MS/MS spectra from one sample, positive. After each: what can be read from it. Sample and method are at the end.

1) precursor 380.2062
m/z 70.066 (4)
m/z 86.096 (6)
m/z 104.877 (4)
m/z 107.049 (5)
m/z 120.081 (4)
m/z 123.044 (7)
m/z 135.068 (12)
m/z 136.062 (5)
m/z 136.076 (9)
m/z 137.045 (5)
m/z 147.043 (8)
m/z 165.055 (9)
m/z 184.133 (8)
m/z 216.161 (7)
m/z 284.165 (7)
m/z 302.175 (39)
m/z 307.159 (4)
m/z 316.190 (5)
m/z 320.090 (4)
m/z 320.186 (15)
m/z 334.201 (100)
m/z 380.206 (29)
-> Tentative composition C20H30NO6+. Confidence 0.74. Retention time: 3.5 min.
Peak formulas, by exact mass: 70.066 C4H8N+ | 86.096 C5H12N+ | 107.049 C7H7O+ | 120.081 C8H10N+ | 123.044 C7H7O2+ | 135.068 C8H9NO+• | 136.076 C8H10NO+ | 137.045 C4H9O5+ | 147.043 C9H7O2+ | 165.055 C9H9O3+ | 184.133 C10H18NO2+ | 284.165 C18H22NO2+ loss of C2H8O4 | 302.175 C18H24NO3+ loss of C2H6O3 | 320.186 C18H26NO4+ loss of C2H4O2 | 334.201 C19H28NO4+ loss of CH2O2 | 380.206 C20H30NO6+ (precursor)

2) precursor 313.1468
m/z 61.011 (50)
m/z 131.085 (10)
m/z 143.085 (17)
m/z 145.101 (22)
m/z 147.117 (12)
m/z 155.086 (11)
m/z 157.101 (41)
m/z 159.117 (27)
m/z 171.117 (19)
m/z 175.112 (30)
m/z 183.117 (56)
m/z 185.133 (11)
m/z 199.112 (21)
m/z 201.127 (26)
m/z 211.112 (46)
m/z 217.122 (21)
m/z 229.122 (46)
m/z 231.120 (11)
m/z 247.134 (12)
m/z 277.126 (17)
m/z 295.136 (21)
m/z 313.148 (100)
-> Tentative composition C16H25O4S+. Confidence 0.80. Retention time: 2.8 min.
Peak formulas, by exact mass: 61.011 C2H5S+ | 143.085 C11H11+ | 155.086 C12H11+ | 157.101 C12H13+ | 159.117 C12H15+ | 171.117 C13H15+ | 175.112 C12H15O+ | 183.117 C14H15+ | 185.133 C14H17+ | 199.112 C14H15O+ | 201.127 C14H17O+ | 211.112 C15H15O+ | 217.122 C14H17O2+ loss of C2H8O2S | 229.122 C15H17O2+ loss of CH8O2S | 231.120 C15H19S+ loss of CH6O4 | 277.126 C16H21O2S+ loss of 2 H2O | 295.136 C16H23O3S+ loss of H2O | 313.148 C16H25O4S+ (precursor)

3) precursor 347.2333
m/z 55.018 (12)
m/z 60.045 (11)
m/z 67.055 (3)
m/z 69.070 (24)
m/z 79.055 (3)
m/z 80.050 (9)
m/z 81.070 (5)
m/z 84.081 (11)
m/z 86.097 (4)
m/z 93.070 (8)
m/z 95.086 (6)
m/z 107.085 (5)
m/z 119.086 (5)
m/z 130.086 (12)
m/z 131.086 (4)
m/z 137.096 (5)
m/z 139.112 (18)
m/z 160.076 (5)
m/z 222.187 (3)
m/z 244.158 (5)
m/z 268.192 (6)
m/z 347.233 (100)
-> Tentative composition C20H31N2O3+. This ion alone may not settle the call. Confidence 0.69. Retention time: 3.8 min.
Peak formulas, by exact mass: 55.018 C3H3O+ | 60.045 C2H6NO+ | 67.055 C5H7+ | 69.070 C5H9+ | 79.055 C6H7+ | 80.050 C5H6N+ | 81.070 C6H9+ | 84.081 C5H10N+ | 86.097 C5H12N+ | 93.070 C7H9+ | 95.086 C7H11+ | 107.085 C8H11+ | 119.086 C9H11+ | 130.086 C6H12NO2+ | 137.096 C9H13O+ | 139.112 C9H15O+ | 160.076 C10H10NO+ | 244.158 C15H20N2O+• | 268.192 C15H26NO3+ loss of C5H5N | 347.233 C20H31N2O3+ (precursor)

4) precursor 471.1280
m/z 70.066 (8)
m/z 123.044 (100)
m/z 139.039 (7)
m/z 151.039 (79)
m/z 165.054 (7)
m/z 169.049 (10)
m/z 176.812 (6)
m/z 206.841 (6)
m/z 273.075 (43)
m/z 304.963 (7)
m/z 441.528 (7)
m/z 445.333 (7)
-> Tentative composition C24H23O10+. Confidence 0.82. Retention time: 2.8 min.
Peak formulas, by exact mass: 123.044 C7H7O2+ | 139.039 C7H7O3+ | 151.039 C8H7O3+ | 165.054 C9H9O3+ | 169.049 C8H9O4+ | 273.075 C15H13O5+

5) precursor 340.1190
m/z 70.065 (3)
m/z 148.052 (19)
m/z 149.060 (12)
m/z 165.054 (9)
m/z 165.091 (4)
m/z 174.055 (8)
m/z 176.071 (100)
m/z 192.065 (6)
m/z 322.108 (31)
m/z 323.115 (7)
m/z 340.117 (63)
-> Tentative composition C19H18NO5+. Confidence 0.52. Retention time: 3.6 min.
Peak formulas, by exact mass: 148.052 C9H8O2+• | 149.060 C9H9O2+ | 165.054 C9H9O3+ | 165.091 C10H13O2+ | 174.055 C10H8NO2+ | 176.071 C10H10NO2+ | 192.065 C10H10NO3+ | 322.108 C19H16NO4+ loss of H2O | 340.117 C19H18NO5+ (precursor)

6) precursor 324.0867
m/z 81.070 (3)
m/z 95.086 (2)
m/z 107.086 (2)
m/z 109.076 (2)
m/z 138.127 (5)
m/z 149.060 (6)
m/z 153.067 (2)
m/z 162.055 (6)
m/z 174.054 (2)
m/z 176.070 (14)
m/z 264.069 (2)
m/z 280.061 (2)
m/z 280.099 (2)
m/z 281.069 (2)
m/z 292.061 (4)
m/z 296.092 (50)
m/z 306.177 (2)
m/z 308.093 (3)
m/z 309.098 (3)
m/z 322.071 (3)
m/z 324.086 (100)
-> Likely formula C18H13NO5 ([M+H]+, ion C18H14NO5+). Confidence 0.78. Retention time: 3.9 min.
Peak formulas, by exact mass: 149.060 C9H9O2+ | 162.055 C9H8NO2+ | 176.070 C10H10NO2+ | 292.061 C17H10NO4+ loss of CH4O | 296.092 C17H14NO4+ loss of CO | 324.086 C18H14NO5+ (precursor)

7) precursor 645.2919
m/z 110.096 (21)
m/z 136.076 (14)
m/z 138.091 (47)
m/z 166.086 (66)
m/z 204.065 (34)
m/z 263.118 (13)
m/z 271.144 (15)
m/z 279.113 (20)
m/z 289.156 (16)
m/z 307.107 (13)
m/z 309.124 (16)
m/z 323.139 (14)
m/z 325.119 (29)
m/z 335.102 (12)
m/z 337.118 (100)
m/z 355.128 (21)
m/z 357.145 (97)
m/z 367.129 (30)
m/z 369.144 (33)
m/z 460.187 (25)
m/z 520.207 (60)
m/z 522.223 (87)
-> [M+H]+ of C35H40N4O8; best candidate, uncertain: C=CC1=C(C)C(Cc2[nH]c(C3c4[nH]c(Cc5[nH]c(C=O)c(C)c5CCO)c(C)c4C(=O)C3C(=O)OC)c(CCC(=O)O)c2C)NC1=O. Likely class: Tetrapyrroles and derivatives. Confidence 0.63. Retention time: 4.2 min.
Possible structures for C35H40N4O8 [M+H]+ (probability): C=CC1=C(C)C(Cc2[nH]c(C3c4[nH]c(Cc5[nH]c(C=O)c(C)c5CCO)c(C)c4C(=O)C3C(=O)OC)c(CCC(=O)O)c2C)NC1=O 0.63 | other 0.37
Peak formulas, by exact mass: 110.096 C7H12N+ | 136.076 C8H10NO+ | 138.091 C8H12NO+ | 166.086 C9H12NO2+ | 204.065 C11H10NO3+ | 263.118 C17H15N2O+ | 271.144 C16H19N2O2+ | 279.113 C17H15N2O2+ | 289.156 C16H21N2O3+ | 307.107 C18H15N2O3+ | 309.124 C18H17N2O3+ | 323.139 C19H19N2O3+ | 325.119 C18H17N2O4+ | 335.102 C19H15N2O4+ | 337.118 C19H17N2O4+ | 355.128 C19H19N2O5+ | 357.145 C19H21N2O5+ | 367.129 C20H19N2O5+ | 369.144 C20H21N2O5+ | 460.187 C26H26N3O5+ | 520.207 C28H30N3O7+ | 522.223 C28H32N3O7+

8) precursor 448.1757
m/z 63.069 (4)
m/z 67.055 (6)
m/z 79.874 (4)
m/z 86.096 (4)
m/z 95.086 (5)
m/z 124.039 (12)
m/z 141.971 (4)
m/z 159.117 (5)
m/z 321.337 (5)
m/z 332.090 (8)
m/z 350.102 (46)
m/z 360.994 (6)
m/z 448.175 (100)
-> Tentative formulas, best first: C26H26NO6+ 0.64. Top candidate: [M+H]+ of C26H25NO6. Under C26H26NO6+: assigned ions: 350.102 C20H16NO5+, 159.117 C12H15+, 124.039 C6H6NO2+, 95.086 C7H11+, 86.096 C5H12N+, 67.055 C5H7+. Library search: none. Retention time: 3.7 min.

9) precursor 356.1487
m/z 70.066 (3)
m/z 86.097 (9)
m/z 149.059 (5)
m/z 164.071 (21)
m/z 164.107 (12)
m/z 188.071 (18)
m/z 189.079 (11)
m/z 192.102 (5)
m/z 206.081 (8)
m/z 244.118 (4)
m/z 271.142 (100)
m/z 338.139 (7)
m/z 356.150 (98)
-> Fragments with one fitting formula: 164.107 C10H14NO+, 86.097 C5H12N+. Formula: undetermined. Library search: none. Retention time: 2.8 min.

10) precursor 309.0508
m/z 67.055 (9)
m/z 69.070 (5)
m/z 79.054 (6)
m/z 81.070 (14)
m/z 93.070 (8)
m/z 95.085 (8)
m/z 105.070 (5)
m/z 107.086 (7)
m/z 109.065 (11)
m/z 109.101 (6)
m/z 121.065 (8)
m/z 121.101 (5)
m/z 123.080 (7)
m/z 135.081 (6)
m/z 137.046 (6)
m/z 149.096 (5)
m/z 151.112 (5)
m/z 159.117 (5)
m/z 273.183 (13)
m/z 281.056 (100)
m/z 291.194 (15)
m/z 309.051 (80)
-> Precursor loses CO to 281.056. Fragments with one fitting formula: 149.096 C10H13O+, 137.046 C5H5N4O+, 135.081 C9H11O+, 123.080 C8H11O+, 121.065 C8H9O+, 109.065 C7H9O+, 107.086 C8H11+, 105.070 C8H9+, 95.085 C7H11+, 93.070 C7H9+, 81.070 C6H9+, 79.054 C6H7+, 69.070 C5H9+, 67.055 C5H7+. Tentative formulas, best first: C12H15NaO6P+ 0.19. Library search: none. Retention time: 3.8 min.

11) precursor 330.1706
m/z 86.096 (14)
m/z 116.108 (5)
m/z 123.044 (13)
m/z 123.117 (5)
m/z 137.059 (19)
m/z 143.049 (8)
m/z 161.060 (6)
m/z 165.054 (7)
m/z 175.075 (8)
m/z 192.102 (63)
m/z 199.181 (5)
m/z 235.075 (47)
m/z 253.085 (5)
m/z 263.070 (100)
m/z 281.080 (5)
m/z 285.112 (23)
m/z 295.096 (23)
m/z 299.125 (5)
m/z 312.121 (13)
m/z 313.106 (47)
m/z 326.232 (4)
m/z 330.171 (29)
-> Tentative composition C19H24NO4+. Retention time: 2.7 min.

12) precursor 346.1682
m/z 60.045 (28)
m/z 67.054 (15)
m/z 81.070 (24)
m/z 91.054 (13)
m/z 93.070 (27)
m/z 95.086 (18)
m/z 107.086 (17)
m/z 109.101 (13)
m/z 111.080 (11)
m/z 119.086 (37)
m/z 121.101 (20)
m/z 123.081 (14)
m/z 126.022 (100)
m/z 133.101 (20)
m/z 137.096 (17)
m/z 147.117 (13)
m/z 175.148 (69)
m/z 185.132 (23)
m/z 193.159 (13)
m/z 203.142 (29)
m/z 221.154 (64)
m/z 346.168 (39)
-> A weak lead: FA 14:3;O amide of taurine, C16H27NO5S, [M+H]+. Confidence 0.77. Retention time: 4.1 min.
Peak formulas, by exact mass: 60.045 C2H6NO+ | 67.054 C5H7+ | 81.070 C6H9+ | 91.054 C7H7+ | 93.070 C7H9+ | 95.086 C7H11+ | 107.086 C8H11+ | 109.101 C8H13+ | 111.080 C7H11O+ | 119.086 C9H11+ | 123.081 C8H11O+ | 126.022 C2H8NO3S+ | 137.096 C9H13O+ | 175.148 C13H19+ | 185.132 C14H17+ | 193.159 C13H21O+ | 221.154 C14H21O2+ | 346.168 C16H28NO5S+ (precursor)

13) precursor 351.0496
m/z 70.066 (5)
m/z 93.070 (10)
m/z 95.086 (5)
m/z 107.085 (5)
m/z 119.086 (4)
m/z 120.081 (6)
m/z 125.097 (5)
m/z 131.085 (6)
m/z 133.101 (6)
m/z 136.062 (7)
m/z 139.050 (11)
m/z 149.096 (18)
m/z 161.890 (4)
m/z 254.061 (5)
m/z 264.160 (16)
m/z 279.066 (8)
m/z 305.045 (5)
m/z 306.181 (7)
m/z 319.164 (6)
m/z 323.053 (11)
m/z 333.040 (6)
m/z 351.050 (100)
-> Precursor loses CH2O2 to 305.045. Fragments with one fitting formula: 149.096 C10H13O+, 139.050 C6H7N2O2+, 136.062 C5H6N5+, 120.081 C8H10N+, 107.085 C8H11+, 95.086 C7H11+, 93.070 C7H9+, 70.066 C4H8N+. Formula: undetermined. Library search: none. Retention time: 3.5 min.

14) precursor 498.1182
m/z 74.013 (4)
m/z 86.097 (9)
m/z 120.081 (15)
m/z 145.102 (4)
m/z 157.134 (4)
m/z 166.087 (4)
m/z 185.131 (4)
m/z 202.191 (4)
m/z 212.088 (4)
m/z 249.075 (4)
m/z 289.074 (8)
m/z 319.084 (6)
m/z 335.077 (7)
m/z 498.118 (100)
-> Fragments with one fitting formula: 166.087 C9H12NO2+, 157.134 C8H17N2O+, 120.081 C8H10N+, 86.097 C5H12N+. Formula: undetermined. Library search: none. Retention time: 3.7 min.

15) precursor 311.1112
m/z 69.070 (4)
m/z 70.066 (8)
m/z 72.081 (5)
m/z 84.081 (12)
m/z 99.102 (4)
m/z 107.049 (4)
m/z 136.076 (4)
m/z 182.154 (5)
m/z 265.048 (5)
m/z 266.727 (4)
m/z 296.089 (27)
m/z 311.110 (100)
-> Fragments with one fitting formula: 136.076 C8H10NO+, 107.049 C7H7O+, 84.081 C5H10N+, 72.081 C4H10N+, 70.066 C4H8N+, 69.070 C5H9+. Formula: undetermined. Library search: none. Retention time: 2.9 min.

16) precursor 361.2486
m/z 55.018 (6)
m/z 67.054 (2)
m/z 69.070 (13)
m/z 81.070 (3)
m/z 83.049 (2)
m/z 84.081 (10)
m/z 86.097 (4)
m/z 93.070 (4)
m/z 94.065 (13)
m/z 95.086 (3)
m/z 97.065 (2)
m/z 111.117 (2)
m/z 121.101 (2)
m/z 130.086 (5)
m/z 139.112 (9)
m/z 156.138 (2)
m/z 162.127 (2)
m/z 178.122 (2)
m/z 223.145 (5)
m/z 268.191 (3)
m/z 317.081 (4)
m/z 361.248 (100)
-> Tentative composition C21H33N2O3+. Confidence 0.64. Retention time: 3.9 min.
Peak formulas, by exact mass: 55.018 C3H3O+ | 67.054 C5H7+ | 69.070 C5H9+ | 81.070 C6H9+ | 83.049 C5H7O+ | 84.081 C5H10N+ | 86.097 C5H12N+ | 93.070 C7H9+ | 94.065 C6H8N+ | 95.086 C7H11+ | 97.065 C6H9O+ | 111.117 C8H15+ | 130.086 C6H12NO2+ | 139.112 C9H15O+ | 156.138 C9H18NO+ | 162.127 C11H16N+ | 178.122 C11H16NO+ | 223.145 C12H19N2O2+ | 268.191 C15H26NO3+ loss of C6H7N | 361.248 C21H33N2O3+ (precursor)

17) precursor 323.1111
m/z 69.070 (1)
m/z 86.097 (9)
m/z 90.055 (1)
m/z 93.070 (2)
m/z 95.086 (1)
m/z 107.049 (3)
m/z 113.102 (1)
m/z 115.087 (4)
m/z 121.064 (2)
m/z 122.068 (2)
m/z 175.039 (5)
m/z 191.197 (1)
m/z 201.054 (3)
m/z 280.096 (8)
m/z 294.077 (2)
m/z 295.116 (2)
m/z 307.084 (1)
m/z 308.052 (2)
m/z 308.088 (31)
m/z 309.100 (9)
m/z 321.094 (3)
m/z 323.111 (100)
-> Fragments with one fitting formula: 115.087 C5H11N2O+, 107.049 C7H7O+, 93.070 C7H9+, 86.097 C5H12N+. Formula: undetermined. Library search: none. Retention time: 3.2 min.

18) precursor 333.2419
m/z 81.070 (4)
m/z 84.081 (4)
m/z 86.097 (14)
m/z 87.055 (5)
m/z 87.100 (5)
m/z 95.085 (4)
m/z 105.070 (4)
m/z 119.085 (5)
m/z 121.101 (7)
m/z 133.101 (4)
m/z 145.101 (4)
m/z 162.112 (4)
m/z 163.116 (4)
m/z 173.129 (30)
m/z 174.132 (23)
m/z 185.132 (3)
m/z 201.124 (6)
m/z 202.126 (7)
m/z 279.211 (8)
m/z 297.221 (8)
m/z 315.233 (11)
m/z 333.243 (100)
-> Precursor loses 2 H2O to 297.221, 3 H2O to 279.211. Fragments with one fitting formula: 119.085 C9H11+, 105.070 C8H9+, 95.085 C7H11+, 87.055 C3H7N2O+, 86.097 C5H12N+, 84.081 C5H10N+, 81.070 C6H9+. Formula: undetermined. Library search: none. Retention time: 2.8 min.

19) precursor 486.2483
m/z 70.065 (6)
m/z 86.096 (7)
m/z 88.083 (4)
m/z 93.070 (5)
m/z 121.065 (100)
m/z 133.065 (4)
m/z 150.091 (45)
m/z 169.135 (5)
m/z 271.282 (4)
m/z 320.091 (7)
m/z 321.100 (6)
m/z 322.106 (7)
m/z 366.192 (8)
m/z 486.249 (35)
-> Fragments with one fitting formula: 150.091 C9H12NO+, 121.065 C8H9O+, 93.070 C7H9+, 86.096 C5H12N+, 70.065 C4H8N+. Formula: undetermined. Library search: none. Retention time: 3.6 min.

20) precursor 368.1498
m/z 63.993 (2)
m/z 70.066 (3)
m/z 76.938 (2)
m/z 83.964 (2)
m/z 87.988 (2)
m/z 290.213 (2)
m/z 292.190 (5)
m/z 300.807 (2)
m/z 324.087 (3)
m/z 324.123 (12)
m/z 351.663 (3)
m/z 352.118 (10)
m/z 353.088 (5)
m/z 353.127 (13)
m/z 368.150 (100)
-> Tentative formulas, best first: C21H22NO5+ 0.85. Under C21H22NO5+: main product ions: 352.118 C20H18NO5+, 324.123 C19H18NO4+, 324.087 C18H14NO5+, 70.066 C4H8N+. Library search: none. Retention time: 3.3 min.

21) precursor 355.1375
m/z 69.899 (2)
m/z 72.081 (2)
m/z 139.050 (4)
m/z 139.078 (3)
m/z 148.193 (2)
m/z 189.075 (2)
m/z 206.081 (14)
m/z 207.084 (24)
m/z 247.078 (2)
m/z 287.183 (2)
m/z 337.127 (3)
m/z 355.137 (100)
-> Precursor loses H2O to 337.127. Fragments with one fitting formula: 139.050 C6H7N2O2+, 72.081 C4H10N+. Formula: undetermined. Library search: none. Retention time: 3.1 min.

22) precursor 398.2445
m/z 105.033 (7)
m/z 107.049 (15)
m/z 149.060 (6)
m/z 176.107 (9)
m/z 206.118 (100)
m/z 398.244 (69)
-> Tentative formulas, best first: C23H32N3O3+ 0.85. Top candidate: [M+H]+ of C23H31N3O3. Under C23H32N3O3+: fragments: 206.118 C12H16NO2+, 176.107 C11H14NO+, 149.060 C9H9O2+, 107.049 C7H7O+, 105.033 C7H5O+. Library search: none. Retention time: 3.1 min.

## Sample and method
Source given for the study: environmental samples
Acquired on: Q Exactive
Method: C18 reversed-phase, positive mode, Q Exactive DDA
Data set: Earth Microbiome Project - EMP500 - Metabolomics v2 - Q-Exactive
